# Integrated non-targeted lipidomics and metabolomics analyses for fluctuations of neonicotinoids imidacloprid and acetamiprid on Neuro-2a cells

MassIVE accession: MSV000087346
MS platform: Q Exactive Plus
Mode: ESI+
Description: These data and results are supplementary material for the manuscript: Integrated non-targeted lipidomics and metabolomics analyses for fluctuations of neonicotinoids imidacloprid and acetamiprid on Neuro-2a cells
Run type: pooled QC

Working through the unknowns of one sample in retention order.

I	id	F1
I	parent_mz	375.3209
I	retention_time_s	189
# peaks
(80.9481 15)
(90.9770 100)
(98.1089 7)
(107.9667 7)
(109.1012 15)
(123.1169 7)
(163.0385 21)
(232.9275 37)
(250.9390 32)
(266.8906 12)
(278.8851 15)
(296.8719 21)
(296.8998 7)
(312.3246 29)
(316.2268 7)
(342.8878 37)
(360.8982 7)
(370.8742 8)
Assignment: By mass alone: 109.1012 C8H13+.

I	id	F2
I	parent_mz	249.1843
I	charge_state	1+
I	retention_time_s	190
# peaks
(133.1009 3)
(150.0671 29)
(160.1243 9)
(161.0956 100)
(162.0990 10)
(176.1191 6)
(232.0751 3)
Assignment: C16H25O2+; most likely C16H24O2 as [M+H]+. No structure assigned.

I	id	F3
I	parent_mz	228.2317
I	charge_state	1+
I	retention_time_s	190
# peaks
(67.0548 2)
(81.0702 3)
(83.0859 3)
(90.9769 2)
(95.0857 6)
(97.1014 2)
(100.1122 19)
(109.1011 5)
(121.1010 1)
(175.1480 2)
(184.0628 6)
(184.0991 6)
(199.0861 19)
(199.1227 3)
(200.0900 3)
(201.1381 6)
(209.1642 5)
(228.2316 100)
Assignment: Best ion formula, uncertain: C14H30NO+. This spectrum alone may not be enough to confirm it.
